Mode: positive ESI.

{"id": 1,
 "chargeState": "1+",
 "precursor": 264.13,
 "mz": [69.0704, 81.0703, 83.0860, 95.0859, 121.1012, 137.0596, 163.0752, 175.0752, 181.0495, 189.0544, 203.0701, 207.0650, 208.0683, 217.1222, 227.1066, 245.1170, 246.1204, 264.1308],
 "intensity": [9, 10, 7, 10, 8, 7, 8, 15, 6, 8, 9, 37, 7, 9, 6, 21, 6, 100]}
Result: Formula: undetermined. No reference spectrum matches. Observed at 6.1 min.

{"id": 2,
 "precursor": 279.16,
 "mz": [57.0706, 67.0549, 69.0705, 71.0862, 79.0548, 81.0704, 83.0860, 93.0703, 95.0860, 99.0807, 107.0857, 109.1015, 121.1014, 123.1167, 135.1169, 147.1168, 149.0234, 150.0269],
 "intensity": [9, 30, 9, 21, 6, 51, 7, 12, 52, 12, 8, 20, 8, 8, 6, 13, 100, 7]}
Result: By mass alone: 109.1015 C8H13+, 107.0857 C8H11+, 99.0807 C6H11O+, 95.0860 C7H11+, 93.0703 C7H9+, 83.0860 C6H11+, 81.0704 C6H9+, 79.0548 C6H7+, 71.0862 C5H11+, 69.0705 C5H9+, 67.0549 C5H7+, 57.0706 C4H9+. Formula: undetermined. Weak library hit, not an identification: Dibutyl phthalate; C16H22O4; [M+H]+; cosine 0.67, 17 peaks. Observed at 6.1 min.

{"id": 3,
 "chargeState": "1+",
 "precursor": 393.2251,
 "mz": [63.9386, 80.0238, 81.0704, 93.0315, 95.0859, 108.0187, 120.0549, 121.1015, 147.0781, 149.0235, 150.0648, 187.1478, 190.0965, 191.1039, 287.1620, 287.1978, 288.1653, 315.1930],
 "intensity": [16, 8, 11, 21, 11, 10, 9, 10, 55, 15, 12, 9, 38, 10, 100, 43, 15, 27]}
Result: By mass alone: 108.0187 C4H2N3O+, 95.0859 C7H11+, 81.0704 C6H9+, 80.0238 C3H2N3+. Formula: undetermined. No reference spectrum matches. Observed at 6.1 min.

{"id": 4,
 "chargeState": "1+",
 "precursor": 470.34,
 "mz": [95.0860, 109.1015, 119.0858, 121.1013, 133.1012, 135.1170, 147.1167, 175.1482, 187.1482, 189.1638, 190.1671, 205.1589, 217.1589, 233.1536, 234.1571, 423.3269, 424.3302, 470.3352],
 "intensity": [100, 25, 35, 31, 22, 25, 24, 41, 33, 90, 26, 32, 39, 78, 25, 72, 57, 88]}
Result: By mass alone: 119.0858 C9H11+, 109.1015 C8H13+, 95.0860 C7H11+. Formula: undetermined. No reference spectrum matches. Observed at 6.1 min.

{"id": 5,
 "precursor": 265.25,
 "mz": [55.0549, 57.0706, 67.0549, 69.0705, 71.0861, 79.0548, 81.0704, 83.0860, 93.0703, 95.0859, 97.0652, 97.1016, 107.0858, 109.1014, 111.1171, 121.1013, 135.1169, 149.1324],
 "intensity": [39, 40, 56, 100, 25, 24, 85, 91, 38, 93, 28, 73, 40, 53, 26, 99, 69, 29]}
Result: By mass alone: 71.0861 C5H11+, 57.0706 C4H9+, 55.0549 C4H7+. Formula: undetermined. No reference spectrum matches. Observed at 6.1 min.

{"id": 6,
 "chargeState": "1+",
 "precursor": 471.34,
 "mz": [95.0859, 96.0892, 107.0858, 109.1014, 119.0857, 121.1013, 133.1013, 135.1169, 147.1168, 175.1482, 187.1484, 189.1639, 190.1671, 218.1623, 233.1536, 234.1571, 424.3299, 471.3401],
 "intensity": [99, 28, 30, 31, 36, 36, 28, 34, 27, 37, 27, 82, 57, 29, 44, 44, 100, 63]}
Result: By mass alone: 119.0857 C9H11+, 109.1014 C8H13+, 107.0858 C8H11+, 95.0859 C7H11+. Formula: undetermined. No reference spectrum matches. Observed at 6.1 min.

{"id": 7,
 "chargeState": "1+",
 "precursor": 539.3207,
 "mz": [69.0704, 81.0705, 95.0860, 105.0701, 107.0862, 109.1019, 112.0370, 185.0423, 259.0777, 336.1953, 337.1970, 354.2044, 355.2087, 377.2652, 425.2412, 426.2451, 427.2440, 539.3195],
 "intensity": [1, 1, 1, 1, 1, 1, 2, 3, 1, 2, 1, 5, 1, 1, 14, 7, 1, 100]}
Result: By mass alone: 81.0705 C6H9+, 69.0704 C5H9+. Formula: undetermined. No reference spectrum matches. Observed at 6.2 min.

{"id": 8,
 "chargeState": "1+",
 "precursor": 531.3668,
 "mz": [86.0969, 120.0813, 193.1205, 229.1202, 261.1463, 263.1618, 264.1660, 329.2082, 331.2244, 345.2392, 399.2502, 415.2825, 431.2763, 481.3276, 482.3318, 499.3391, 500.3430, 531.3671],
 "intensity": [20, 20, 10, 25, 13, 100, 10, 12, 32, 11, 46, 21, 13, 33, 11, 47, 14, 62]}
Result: By mass alone: 120.0813 C8H10N+, 86.0969 C5H12N+. Formula: undetermined. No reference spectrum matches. Observed at 6.2 min.

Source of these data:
Sample origin: Euphorbiaceae
MS platform: Q-Exactive Plus
Preparation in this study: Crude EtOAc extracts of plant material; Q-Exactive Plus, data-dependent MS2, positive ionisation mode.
Setting: New Caledonia
Material: plant crude extract
Method: Q-Exactive Plus, ddMS2, positive mode
Extract: ethyl acetate
Project: New Caledonian Euphorbiaceae part1
Accession: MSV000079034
